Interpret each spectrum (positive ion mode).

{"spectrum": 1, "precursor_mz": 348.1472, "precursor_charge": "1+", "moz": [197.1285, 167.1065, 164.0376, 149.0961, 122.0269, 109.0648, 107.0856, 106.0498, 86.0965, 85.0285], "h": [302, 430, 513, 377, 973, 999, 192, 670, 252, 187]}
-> Tentative formulas, best first: C15H26NO6S+ (score 0.84, explains 94%). Under C15H26NO6S+: main product ions: 167.1065 C10H15O2+, 164.0376 C5H10NO3S+, 149.0961 C10H13O+, 122.0269 C3H8NO2S+, 109.0648 C7H9O+, 107.0856 C8H11+, 106.0498 C3H8NO3+, 86.0965 C5H12N+, 85.0285 C4H5O2+. Retention time: 1.2 min.

{"spectrum": 2, "precursor_mz": 381.0789, "precursor_charge": "1+", "moz": [205.0464, 199.0212, 181.0110, 151.1122, 127.0752, 109.0648, 107.0854, 85.0648, 81.0700, 61.0400], "h": [159, 326, 105, 152, 999, 141, 278, 133, 112, 503], "annotation": ["C9H10NaO4+", "C6H8NaO6+", "C6H6NaO5+", "C10H15O+", "C7H11O2+", "C7H9O+", "C8H11+", "C5H9O+", "C6H9+", ""]}
-> C15H18NaO10+; most likely C15H18O10 as [M+Na]+. No structure assigned. Another ion of the same compound would help confirm this. Retention time: 1.2 min.

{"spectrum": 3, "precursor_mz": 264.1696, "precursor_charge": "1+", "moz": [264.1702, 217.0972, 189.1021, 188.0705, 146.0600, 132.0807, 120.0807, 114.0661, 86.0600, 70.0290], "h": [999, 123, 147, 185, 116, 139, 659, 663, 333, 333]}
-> Tentative formulas, best first: C14H22N3O2+ (score 0.13, explains 80%). By mass alone: 132.0807 C9H10N+, 120.0807 C8H10N+, 114.0661 C4H8N3O+, 86.0600 C4H8NO+, 70.0290 C3H4NO+. Possible markers: 120.0807 (phenylalanine immonium). Retention time: 1.3 min.

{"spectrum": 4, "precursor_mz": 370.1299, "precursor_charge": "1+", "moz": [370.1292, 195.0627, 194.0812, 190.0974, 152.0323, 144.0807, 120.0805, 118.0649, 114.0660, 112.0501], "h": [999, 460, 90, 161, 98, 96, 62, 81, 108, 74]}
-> By mass alone: 144.0807 C10H10N+, 120.0805 C8H10N+, 118.0649 C8H8N+, 114.0660 C4H8N3O+, 112.0501 C4H6N3O+. Retention time: 1.3 min.

{"spectrum": 5, "precursor_mz": 435.1231, "precursor_charge": "1+", "moz": [391.0339, 259.1151, 223.0961, 199.0600, 181.0492, 155.0703, 144.0809, 140.0468, 61.0400], "h": [32, 96, 41, 281, 75, 107, 38, 91, 999], "annotation": ["", "", "", "C9H11O5+", "", "C8H11O3+", "", "C8H7NNa+", ""]}
-> Tentatively N6-Threonylcarbamoyladenosine, CC(O)C(NC(=O)Nc1ncnc2c1ncn2C1OC(CO)C(O)C1O)C(=O)O or a related isomer (C15H20N6O8, [M+Na]+). Another ion of the same compound would help confirm this. Retention time: 1.4 min.

{"spectrum": 6, "precursor_mz": 255.0526, "precursor_charge": "1+", "moz": [255.0531, 210.0513, 209.0475, 208.0966, 192.0209, 191.0372, 166.0054, 164.0261, 136.0756, 112.0504], "h": [263, 40, 999, 91, 509, 79, 52, 177, 222, 54], "annotation": ["precursor", "", "C10H10ClN2O+ (loss of CH2O2)", "", "C10H7ClNO+ (loss of CH5NO2)", "C10H8ClN2+ (loss of CH2O2 + H2O)", "C8H5ClNO+ (loss of C3H7NO2)", "C9H7ClN+ (loss of C2H5NO3)", "C8H10NO+", ""]}
-> C11H12ClN2O3+; most likely C11H11ClN2O3 as [M+H]+. No structure assigned. Retention time: 1.4 min.
Structure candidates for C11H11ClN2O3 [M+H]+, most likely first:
- 10% NC(CC1C(=O)Nc2cccc(Cl)c21)C(=O)O (in silico)
- 4% NC(CC1C(=O)Nc2ccc(Cl)cc21)C(=O)O (in silico)
- 86% something else

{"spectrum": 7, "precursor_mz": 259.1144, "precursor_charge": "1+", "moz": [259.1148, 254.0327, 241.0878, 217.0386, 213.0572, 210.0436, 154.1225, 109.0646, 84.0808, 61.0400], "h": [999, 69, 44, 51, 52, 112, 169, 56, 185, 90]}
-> By mass alone: 109.0646 C7H9O+. Retention time: 1.5 min.

{"spectrum": 8, "precursor_mz": 185.1171, "precursor_charge": "1+", "moz": [149.0961, 131.0855, 126.0912, 125.1072, 123.0803, 121.1011, 121.0647, 109.0647, 107.0854, 93.0698], "h": [83, 44, 338, 82, 90, 57, 170, 999, 90, 50], "annotation": ["C10H13O+ (loss of 2 H2O)", "C10H11+ (loss of 3 H2O)", "", "", "C8H11O+ (loss of C2H6O2)", "C9H13+ (loss of CH2O2 + H2O)", "C8H9O+ (loss of C2H8O2)", "C7H9O+ (loss of C3H8O2)", "C8H11+ (loss of C2H6O3)", "C7H9+ (loss of C3H8O3)"]}
-> C10H17O3+; most likely C10H16O3 as [M+H]+. No structure assigned. Retention time: 1.6 min.

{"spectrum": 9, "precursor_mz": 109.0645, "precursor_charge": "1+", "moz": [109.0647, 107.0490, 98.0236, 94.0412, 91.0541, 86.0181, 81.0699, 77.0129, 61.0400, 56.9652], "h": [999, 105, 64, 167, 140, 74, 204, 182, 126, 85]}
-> C7H9O+; most likely C7H8O as [M+H]+. No structure assigned. Retention time: 1.6 min.

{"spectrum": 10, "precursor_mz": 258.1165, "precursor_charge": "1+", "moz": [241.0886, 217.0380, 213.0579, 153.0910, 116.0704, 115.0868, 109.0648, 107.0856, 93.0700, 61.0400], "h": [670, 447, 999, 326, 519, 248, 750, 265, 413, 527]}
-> Tentative formulas, best first: C12H20NO3S+ (score 0.36, explains 75%). Neutral losses: C2H7N to 213.0579. By mass alone: 116.0704 C5H10NO2+, 109.0648 C7H9O+, 107.0856 C8H11+, 93.0700 C7H9+. Retention time: 1.7 min.

{"spectrum": 11, "precursor_mz": 233.0574, "precursor_charge": "1+", "moz": [233.0578, 197.0808, 187.0520, 179.0700, 151.0753, 133.0648, 123.0804, 107.0854, 105.0698, 85.0284], "h": [438, 332, 403, 382, 999, 332, 552, 272, 578, 465], "annotation": ["precursor", "C10H13O4+ (loss of HCl)", "C9H12ClO2+ (loss of CH2O2)", "C10H11O3+ (loss of H3ClO)", "C9H11O2+ (loss of CH3ClO2)", "C9H9O+ (loss of CH5ClO3)", "C8H11O+", "C8H11+", "C8H9+", "C4H5O2+"]}
-> Tentative composition C10H14ClO4+. Retention time: 2.0 min.

{"spectrum": 12, "precursor_mz": 602.2632, "precursor_charge": "1+", "moz": [301.1791, 283.1683, 256.1780, 255.1739, 237.1638, 195.1163, 159.1164, 122.0269, 85.0284, 70.0653], "h": [347, 337, 87, 914, 205, 49, 98, 999, 127, 93], "annotation": ["C19H25O3+", "C19H23O2+", "", "C18H23O+", "C18H21+", "C15H15+", "C12H15+", "C3H8NO2S+", "C4H5O2+", "C4H8N+"]}
-> Tentative composition C28H44NO11S+. Retention time: 2.0 min.

{"spectrum": 13, "precursor_mz": 263.1382, "precursor_charge": "1+", "moz": [245.0918, 221.0920, 217.0971, 203.0812, 175.0865, 158.0600, 157.0760, 130.0650, 120.0807, 116.0705], "h": [72, 235, 58, 221, 567, 167, 999, 121, 204, 235], "annotation": ["", "C11H13N2O3+ (loss of C3H6)", "C12H13N2O2+ (loss of C2H6O)", "C11H11N2O2+ (loss of C3H8O)", "C10H11N2O+ (loss of C4H8O2)", "C10H8NO+", "C10H9N2+", "C9H8N+", "C8H10N+", "C5H10NO2+"]}
-> Tentative composition C14H19N2O3+. Retention time: 2.1 min.

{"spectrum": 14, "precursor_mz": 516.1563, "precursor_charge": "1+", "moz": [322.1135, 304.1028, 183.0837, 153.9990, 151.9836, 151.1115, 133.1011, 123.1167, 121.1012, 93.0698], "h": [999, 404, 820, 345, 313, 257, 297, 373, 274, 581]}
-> Tentative formulas, best first: C19H34NO11S2+ (score 0.20, explains 100%). By mass alone: 151.1115 C10H15O+, 133.1011 C10H13+, 123.1167 C9H15+, 121.1012 C9H13+, 93.0698 C7H9+. Retention time: 2.1 min.

{"spectrum": 15, "precursor_mz": 326.1590, "precursor_charge": "1+", "moz": [326.1593, 267.0858, 263.1486, 183.0651, 165.0546, 139.0752, 133.0858, 111.0440, 89.0597, 85.0284], "h": [241, 344, 81, 316, 247, 69, 60, 130, 140, 999], "annotation": ["precursor", "C13H15O6+ (loss of C3H9N)", "", "C9H11O4+", "C9H9O3+", "C8H11O2+", "C6H13O3+", "C6H7O2+", "C4H9O2+", "C4H5O2+"]}
-> Tentative composition C16H24NO6+. Retention time: 2.2 min.

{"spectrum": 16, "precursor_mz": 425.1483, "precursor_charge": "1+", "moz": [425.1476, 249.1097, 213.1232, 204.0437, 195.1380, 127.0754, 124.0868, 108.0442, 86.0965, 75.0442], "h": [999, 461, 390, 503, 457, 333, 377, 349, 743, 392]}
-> Tentative formulas, best first: C18H25N4O6S+ (score 0.54, explains 92%). If right, neutral C18H24N4O6S, [M+H]+. Under C18H25N4O6S+: peaks explained: 213.1232 C10H17N2O3+, 195.1380 C12H19O2+, 127.0754 C7H11O2+, 124.0868 C6H10N3+, 108.0442 C6H6NO+, 86.0965 C5H12N+, 75.0442 C3H7O2+. Retention time: 2.3 min.

{"spectrum": 17, "precursor_mz": 314.1410, "precursor_charge": "1+", "moz": [221.0783, 164.0376, 151.1116, 149.0596, 130.0498, 123.1167, 122.0268, 93.0698, 84.0444, 81.0700], "h": [102, 86, 78, 156, 999, 217, 172, 546, 197, 161], "annotation": ["", "C5H10NO3S+", "C10H15O+", "C9H9O2+", "C5H8NO3+", "C9H15+", "C3H8NO2S+", "C7H9+", "C4H6NO+", "C6H9+"]}
-> Tentative composition C15H24NO4S+. Likely class: Carboxylic acids and derivatives. Retention time: 2.5 min.

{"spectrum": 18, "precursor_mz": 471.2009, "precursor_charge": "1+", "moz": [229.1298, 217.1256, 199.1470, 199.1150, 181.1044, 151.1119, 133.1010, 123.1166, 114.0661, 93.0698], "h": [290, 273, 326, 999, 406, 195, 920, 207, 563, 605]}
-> By mass alone: 151.1119 C10H15O+, 133.1010 C10H13+, 123.1166 C9H15+, 114.0661 C4H8N3O+, 93.0698 C7H9+. Retention time: 2.5 min.

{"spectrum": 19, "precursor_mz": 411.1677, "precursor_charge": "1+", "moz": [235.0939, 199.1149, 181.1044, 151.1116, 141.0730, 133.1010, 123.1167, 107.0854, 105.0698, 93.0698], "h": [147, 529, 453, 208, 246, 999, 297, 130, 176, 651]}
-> Tentative formulas, best first: C17H31O9S+ (score 0.41, explains 90%). By mass alone: 151.1116 C10H15O+, 133.1010 C10H13+, 123.1167 C9H15+, 107.0854 C8H11+, 105.0698 C8H9+, 93.0698 C7H9+. Retention time: 2.6 min.

{"spectrum": 20, "precursor_mz": 415.1385, "precursor_charge": "1+", "moz": [415.1435, 351.2002, 239.1070, 203.0734, 177.1124, 133.0858, 114.0665, 113.0595, 99.0440, 89.0597], "h": [296, 88, 999, 113, 84, 149, 59, 81, 93, 258], "annotation": ["", "", "C16H15O2+", "", "", "C6H13O3+", "", "C6H9O2+", "C5H7O2+", "C4H9O2+"]}
-> Tentative composition C22H23O8+. Retention time: 2.7 min.

{"spectrum": 21, "precursor_mz": 233.0574, "precursor_charge": "1+", "moz": [233.0575, 187.0519, 179.0700, 175.9834, 151.0753, 137.0596, 133.0648, 123.0803, 105.0698, 85.0284], "h": [494, 700, 308, 553, 999, 311, 453, 715, 791, 661], "annotation": ["precursor", "C9H12ClO2+ (loss of CH2O2)", "C10H11O3+ (loss of H3ClO)", "", "C9H11O2+ (loss of CH3ClO2)", "C8H9O2+ (loss of C2H5ClO2)", "C9H9O+ (loss of CH5ClO3)", "C8H11O+", "C8H9+", "C4H5O2+"]}
-> Tentative composition C10H14ClO4+. Retention time: 2.7 min.

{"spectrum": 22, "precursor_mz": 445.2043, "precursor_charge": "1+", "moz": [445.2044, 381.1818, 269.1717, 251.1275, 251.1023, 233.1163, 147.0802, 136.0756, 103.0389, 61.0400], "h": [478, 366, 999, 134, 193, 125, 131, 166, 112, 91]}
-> Neutral losses: C6H8O6 to 269.1717. By mass alone: 136.0756 C8H10NO+, 103.0389 C4H7O3+. Possible markers: 136.0756 (tyrosine immonium). Retention time: 2.8 min.

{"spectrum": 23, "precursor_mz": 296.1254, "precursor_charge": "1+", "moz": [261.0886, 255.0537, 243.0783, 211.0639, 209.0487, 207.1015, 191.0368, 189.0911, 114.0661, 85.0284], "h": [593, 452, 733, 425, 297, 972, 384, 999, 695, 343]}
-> Tentative formulas, best first: C11H23NO6P+ (score 0.11, explains 65%). Neutral losses: H2O + NH3 to 261.0886. By mass alone: 114.0661 C4H8N3O+, 85.0284 C4H5O2+. Retention time: 3.0 min.

{"spectrum": 24, "precursor_mz": 283.1512, "precursor_charge": "1+", "moz": [283.1510, 239.1389, 137.1324, 134.0962, 129.0158, 95.0854, 85.0285, 81.0700], "h": [809, 31, 95, 33, 999, 49, 88, 139], "annotation": ["precursor", "", "C10H17+", "", "C3H6NaO4+", "C7H11+", "C4H5O2+", "C6H9+"]}
-> C13H24NaO5+; most likely C13H24O5 as [M+Na]+. No structure assigned. Retention time: 3.1 min.

{"spectrum": 25, "precursor_mz": 468.2437, "precursor_charge": "1+", "moz": [239.1642, 221.1538, 195.1378, 149.1325, 141.0181, 139.0753, 117.0546, 111.0803, 99.0440, 93.0698], "h": [418, 433, 356, 835, 340, 999, 527, 457, 837, 293], "annotation": ["C14H23O3+", "C14H21O2+", "C12H19O2+", "C11H17+", "C6H5O4+", "C8H11O2+", "C5H9O3+", "C7H11O+", "C5H7O2+", "C7H9+"]}
-> C20H38NO11+; most likely C20H34O11 as [M+NH4]+. No structure assigned. A better scan would help confirm this. Retention time: 3.3 min.

{"spectrum": 26, "precursor_mz": 377.1711, "precursor_charge": "1+", "moz": [359.1601, 237.1479, 197.0813, 188.0706, 135.1168, 130.0495, 122.0272, 107.0855, 93.0696, 62.0605], "h": [957, 326, 290, 547, 999, 284, 342, 345, 293, 367], "annotation": ["C19H23N2O5+ (loss of H2O)", "C14H21O3+", "C10H13O4+", "C11H10NO2+", "C10H15+", "C5H8NO3+", "", "C8H11+", "C7H9+", "C2H8NO+"]}
-> C19H25N2O6+; most likely C19H24N2O6 as [M+H]+. No structure assigned. Retention time: 3.5 min.

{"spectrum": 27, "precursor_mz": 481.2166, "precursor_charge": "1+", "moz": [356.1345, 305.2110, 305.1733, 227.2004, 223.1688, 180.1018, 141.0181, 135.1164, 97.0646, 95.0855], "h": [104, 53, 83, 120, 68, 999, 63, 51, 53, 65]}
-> Tentative formulas, best first: C23H33N2O9+ (score 0.24, explains 91%). By mass alone: 141.0181 C6H5O4+, 135.1164 C10H15+, 97.0646 C6H9O+, 95.0855 C7H11+. Retention time: 3.5 min.

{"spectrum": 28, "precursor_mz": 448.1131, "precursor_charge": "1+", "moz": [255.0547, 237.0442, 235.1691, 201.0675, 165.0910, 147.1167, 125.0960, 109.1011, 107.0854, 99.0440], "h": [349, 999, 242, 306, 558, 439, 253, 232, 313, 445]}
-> Tentative formulas, best first: C20H24ClNNaO7+ (score 0.13, explains 100%). By mass alone: 147.1167 C11H15+, 125.0960 C8H13O+, 109.1011 C8H13+, 107.0854 C8H11+, 99.0440 C5H7O2+. Retention time: 3.5 min.

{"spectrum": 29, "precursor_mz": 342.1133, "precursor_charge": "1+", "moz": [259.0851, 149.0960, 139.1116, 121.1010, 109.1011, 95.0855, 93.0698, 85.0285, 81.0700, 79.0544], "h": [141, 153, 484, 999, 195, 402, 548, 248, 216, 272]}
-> Tentative formulas, best first: C19H17FNO4+ (score 0.53, explains 88%). Under C19H17FNO4+: assigned ions: 149.0960 C10H13O+, 121.1010 C9H13+, 95.0855 C7H11+, 93.0698 C7H9+, 85.0285 C4H5O2+, 81.0700 C6H9+. Retention time: 3.6 min.

{"spectrum": 30, "precursor_mz": 334.1673, "precursor_charge": "1+", "moz": [195.1378, 177.1272, 153.1272, 149.1326, 135.1167, 122.0270, 107.0855, 93.0698, 88.0393, 79.0543], "h": [247, 278, 315, 217, 999, 219, 226, 342, 270, 222], "annotation": ["C12H19O2+", "C12H17O+", "C10H17O+", "C11H17+", "C10H15+", "C3H8NO2S+", "C8H11+", "C7H9+", "C3H6NO2+", "C6H7+"]}
-> Tentative composition C15H28NO5S+. Retention time: 3.7 min.

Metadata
Sample origin: Homo sapiens
Instrument: Q Exactive
Preparation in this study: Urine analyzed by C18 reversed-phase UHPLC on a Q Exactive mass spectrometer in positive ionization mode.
Material: urine
Clinical group: healthy
Method: C18 RP-UHPLC positive mode, Q Exactive
Project: SEED Grants - - Urine
